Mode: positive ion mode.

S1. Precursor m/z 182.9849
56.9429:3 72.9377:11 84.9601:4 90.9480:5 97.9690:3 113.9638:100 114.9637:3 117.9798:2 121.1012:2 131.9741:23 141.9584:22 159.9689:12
Reads as inorganic or metal-containing ion. It comes off at 165 s.

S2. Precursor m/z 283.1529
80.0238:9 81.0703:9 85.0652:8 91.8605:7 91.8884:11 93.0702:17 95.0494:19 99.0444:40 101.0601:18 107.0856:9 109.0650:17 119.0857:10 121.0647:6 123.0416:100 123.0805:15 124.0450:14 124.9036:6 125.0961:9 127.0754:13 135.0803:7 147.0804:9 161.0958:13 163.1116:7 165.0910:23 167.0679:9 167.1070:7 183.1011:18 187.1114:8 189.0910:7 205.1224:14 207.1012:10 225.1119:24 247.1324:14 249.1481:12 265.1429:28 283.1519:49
Ion formula probably C15H23O5+. Another ion of the same compound would help confirm this. It comes off at 166 s.
Peak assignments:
- 81.0703: C6H9+
- 85.0652: C5H9O+
- 93.0702: C7H9+
- 95.0494: C6H7O+
- 99.0444: C5H7O2+
- 101.0601: C5H9O2+
- 107.0856: C8H11+
- 109.0650: C7H9O+
- 119.0857: C9H11+
- 121.0647: C8H9O+
- 123.0805: C8H11O+
- 125.0961: C8H13O+
- 127.0754: C7H11O2+
- 135.0803: C9H11O+
- 147.0804: C10H11O+
- 161.0958: C11H13O+
- 163.1116: C11H15O+
- 165.0910: C10H13O2+
- 167.1070: C10H15O2+
- 183.1011: C10H15O3+
- 187.1114: C13H15O+ loss of C2H8O4
- 189.0910: C12H13O2+ loss of C3H10O3
- 205.1224: C13H17O2+ loss of C2H6O3
- 207.1012: C12H15O3+ loss of C3H8O2
- 225.1119: C12H17O4+ loss of C3H6O
- 247.1324: C15H19O3+ loss of 2 H2O
- 265.1429: C15H21O4+ loss of H2O
- 283.1519: C15H23O5+ precursor

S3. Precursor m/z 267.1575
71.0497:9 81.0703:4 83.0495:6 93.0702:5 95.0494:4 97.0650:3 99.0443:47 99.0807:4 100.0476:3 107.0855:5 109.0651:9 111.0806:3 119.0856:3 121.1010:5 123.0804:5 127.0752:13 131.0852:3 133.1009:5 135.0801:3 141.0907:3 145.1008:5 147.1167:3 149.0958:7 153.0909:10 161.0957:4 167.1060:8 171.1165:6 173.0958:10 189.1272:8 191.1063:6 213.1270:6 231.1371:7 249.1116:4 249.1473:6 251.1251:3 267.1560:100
Precursor loses H2O to 249.1473, 2 H2O to 231.1371, 3 H2O to 213.1270, C6H10O4 to 121.1010. Low-mass fragments fit 149.0958 C10H13O+, 147.1167 C11H15+, 141.0907 C8H13O2+, 135.0801 C9H11O+, 133.1009 C10H13+, 131.0852 C10H11+, 127.0752 C7H11O2+, 123.0804 C8H11O+, 121.1010 C9H13+, 119.0856 C9H11+, 111.0806 C7H11O+, 109.0651 C7H9O+, 107.0855 C8H11+, 99.0807 C6H11O+, 99.0443 C5H7O2+, 97.0650 C6H9O+, 95.0494 C6H7O+, 93.0702 C7H9+, 83.0495 C5H7O+, 81.0703 C6H9+, 71.0497 C4H7O+. It comes off at 167 s.

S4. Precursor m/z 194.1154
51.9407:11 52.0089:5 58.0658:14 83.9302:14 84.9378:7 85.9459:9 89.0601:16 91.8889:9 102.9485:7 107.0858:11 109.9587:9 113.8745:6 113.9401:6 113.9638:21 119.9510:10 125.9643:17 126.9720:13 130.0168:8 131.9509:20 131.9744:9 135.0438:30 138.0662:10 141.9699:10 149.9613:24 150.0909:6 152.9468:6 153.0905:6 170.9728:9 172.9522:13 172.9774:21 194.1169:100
Reads as inorganic or metal-containing ion. This scan alone may not settle the call. It comes off at 170 s.

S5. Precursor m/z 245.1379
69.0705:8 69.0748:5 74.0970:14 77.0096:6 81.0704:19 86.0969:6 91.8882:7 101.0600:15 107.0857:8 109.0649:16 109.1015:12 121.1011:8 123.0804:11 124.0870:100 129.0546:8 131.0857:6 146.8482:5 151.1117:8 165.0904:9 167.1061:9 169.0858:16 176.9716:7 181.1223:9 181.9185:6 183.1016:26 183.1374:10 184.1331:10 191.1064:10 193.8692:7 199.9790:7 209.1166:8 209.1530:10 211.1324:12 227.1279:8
Composition C12H21O5+; not identified further. This scan alone may not settle the call. It comes off at 172 s.

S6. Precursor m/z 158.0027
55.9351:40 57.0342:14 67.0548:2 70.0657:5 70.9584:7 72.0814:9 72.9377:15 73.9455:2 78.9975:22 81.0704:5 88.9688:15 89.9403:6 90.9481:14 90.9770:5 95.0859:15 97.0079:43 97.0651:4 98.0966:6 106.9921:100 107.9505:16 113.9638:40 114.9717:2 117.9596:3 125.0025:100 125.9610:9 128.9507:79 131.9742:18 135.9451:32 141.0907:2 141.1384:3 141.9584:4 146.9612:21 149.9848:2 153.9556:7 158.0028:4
Probably not a sample metabolite as such: iron adduct ion, FeC5H10O2+. This scan alone may not settle the call. It comes off at 173 s.

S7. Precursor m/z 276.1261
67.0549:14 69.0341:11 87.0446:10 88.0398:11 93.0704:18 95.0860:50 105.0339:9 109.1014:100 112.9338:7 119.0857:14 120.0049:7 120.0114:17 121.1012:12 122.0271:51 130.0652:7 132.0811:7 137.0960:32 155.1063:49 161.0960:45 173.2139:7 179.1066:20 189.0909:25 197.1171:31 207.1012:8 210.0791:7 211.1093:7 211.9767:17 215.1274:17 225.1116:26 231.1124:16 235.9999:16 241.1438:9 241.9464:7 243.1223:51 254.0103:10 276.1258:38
Ion C12H22NO4S+, likely [M+H]+ of C12H21NO4S; structure open. This scan alone may not settle the call. It comes off at 175 s.
Peak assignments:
- 67.0549: C5H7+
- 69.0341: C4H5O+
- 87.0446: C4H7O2+
- 88.0398: C3H6NO2+
- 93.0704: C7H9+
- 95.0860: C7H11+
- 105.0339: C7H5O+
- 109.1014: C8H13+
- 119.0857: C9H11+
- 120.0114: C3H6NO2S+
- 121.1012: C9H13+
- 122.0271: C3H8NO2S+
- 130.0652: C9H8N+
- 132.0811: C9H10N+
- 137.0960: C9H13O+
- 155.1063: C9H15O2+
- 161.0960: C11H13O+
- 179.1066: C11H15O2+ loss of CH7NO2S
- 189.0909: C12H13O2+ loss of H9NO2S
- 197.1171: C11H17O3+ loss of CH5NOS
- 207.1012: C12H15O3+ loss of H7NOS
- 210.0791: C7H16NO4S+ loss of C5H6
- 215.1274: C11H19O4+ loss of CH3NS
- 225.1116: C12H17O4+ loss of H5NS
- 276.1258: C12H22NO4S+ precursor
Ranked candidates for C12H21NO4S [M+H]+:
- 2-(7-carboxyheptyl)-1,3-thiazolidine-4-carboxylic acid, O=C(O)CCCCCCCC1NC(C(=O)O)CS1, p=0.35
- not listed, p=0.65

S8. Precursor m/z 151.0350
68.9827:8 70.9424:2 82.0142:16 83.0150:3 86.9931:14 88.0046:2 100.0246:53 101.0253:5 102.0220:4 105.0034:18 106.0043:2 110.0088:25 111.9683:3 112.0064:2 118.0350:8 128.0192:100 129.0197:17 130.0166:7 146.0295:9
Probably not a sample metabolite as such: magnesium adduct ion, MgC5H7N2O2+. It comes off at 175 s.

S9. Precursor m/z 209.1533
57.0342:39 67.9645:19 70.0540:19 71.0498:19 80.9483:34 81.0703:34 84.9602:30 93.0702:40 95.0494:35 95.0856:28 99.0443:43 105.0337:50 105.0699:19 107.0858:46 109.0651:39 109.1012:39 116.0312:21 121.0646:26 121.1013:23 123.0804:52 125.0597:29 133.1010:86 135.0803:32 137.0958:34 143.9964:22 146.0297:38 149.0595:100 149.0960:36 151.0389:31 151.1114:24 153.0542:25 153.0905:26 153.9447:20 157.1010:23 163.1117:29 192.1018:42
Composition C13H21O2+; not identified further. It comes off at 175 s.
Peak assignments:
- 57.0342: C3H5O+
- 71.0498: C4H7O+
- 81.0703: C6H9+
- 93.0702: C7H9+
- 95.0494: C6H7O+
- 95.0856: C7H11+
- 99.0443: C5H7O2+
- 105.0337: C7H5O+
- 105.0699: C8H9+
- 107.0858: C8H11+
- 109.0651: C7H9O+
- 109.1012: C8H13+
- 121.0646: C8H9O+ loss of C5H12O
- 121.1013: C9H13+ loss of C4H8O2
- 123.0804: C8H11O+ loss of C5H10O
- 125.0597: C7H9O2+ loss of C6H12
- 133.1010: C10H13+ loss of C3H8O2
- 135.0803: C9H11O+ loss of C4H10O
- 137.0958: C9H13O+ loss of C4H8O
- 149.0960: C10H13O+ loss of C3H8O
- 151.1114: C10H15O+ loss of C3H6O
- 153.0905: C9H13O2+ loss of C4H8
- 157.1010: C12H13+ loss of CH8O2
- 163.1117: C11H15O+ loss of C2H6O
Ranked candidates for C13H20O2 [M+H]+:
- CC(=O)C=CC12OC1(C)CCCC2(C)C, p=0.34
- CC1=CC(=O)CC(C)(C)C1C=CC(C)O, p=0.07
- CC1CCC(C(C)C)C2(O)CC(=O)C=C12, p=0.06
- not listed, p=0.53

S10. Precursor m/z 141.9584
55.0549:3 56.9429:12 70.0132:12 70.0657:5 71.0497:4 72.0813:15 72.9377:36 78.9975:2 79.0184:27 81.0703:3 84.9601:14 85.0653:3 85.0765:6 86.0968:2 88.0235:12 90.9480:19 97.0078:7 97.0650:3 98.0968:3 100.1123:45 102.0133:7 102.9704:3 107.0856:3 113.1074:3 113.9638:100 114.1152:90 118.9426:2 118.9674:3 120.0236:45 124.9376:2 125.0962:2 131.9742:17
Probably not a sample metabolite as such: iron adduct ion, FeC3H4NO2+. This scan alone may not settle the call. It comes off at 180 s.

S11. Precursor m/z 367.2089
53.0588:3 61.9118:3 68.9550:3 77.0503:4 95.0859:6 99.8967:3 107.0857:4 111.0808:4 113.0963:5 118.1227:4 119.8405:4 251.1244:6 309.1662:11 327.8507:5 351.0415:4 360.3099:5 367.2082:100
Ion formula probably C18H32NaO6+. It comes off at 181 s.

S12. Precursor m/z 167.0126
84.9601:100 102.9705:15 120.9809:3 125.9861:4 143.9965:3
Reads as inorganic or metal-containing ion. It comes off at 183 s.

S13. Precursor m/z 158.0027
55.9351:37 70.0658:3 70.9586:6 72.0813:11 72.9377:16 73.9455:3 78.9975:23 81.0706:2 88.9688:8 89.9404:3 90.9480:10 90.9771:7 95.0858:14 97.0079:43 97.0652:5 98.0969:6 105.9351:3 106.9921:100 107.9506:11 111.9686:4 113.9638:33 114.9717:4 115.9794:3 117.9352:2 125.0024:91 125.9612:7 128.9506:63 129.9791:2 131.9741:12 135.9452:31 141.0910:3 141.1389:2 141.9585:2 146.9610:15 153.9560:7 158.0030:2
Probably not a sample metabolite as such: iron adduct ion, FeC5H10O2+. This scan alone may not settle the call. It comes off at 189 s.

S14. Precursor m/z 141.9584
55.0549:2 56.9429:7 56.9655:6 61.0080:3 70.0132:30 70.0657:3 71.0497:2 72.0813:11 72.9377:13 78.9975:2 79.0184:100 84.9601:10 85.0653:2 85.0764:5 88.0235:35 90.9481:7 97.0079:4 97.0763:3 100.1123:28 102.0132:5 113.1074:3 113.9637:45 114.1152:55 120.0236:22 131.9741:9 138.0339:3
Probably not a sample metabolite as such: iron adduct ion, FeC3H4NO2+. This scan alone may not settle the call. It comes off at 191 s.

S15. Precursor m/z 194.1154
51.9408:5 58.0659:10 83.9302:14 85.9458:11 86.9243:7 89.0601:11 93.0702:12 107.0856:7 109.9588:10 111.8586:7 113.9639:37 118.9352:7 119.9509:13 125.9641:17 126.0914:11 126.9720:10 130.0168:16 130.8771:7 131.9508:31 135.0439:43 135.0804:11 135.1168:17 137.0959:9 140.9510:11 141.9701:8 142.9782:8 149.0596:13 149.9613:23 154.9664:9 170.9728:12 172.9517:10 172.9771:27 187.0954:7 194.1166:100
Reads as inorganic or metal-containing ion. This scan alone may not settle the call. It comes off at 197 s.

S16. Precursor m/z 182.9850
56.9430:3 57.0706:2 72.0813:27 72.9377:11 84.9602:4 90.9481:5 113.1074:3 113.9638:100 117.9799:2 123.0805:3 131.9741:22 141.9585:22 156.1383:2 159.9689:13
Probably not a sample metabolite as such: iron adduct ion, FeC5H7N2O2+. It comes off at 198 s.

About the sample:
Organism: Homo sapiens
MS platform: Q Exactive
Study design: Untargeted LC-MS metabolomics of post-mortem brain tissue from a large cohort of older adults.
Material: brain tissue
Data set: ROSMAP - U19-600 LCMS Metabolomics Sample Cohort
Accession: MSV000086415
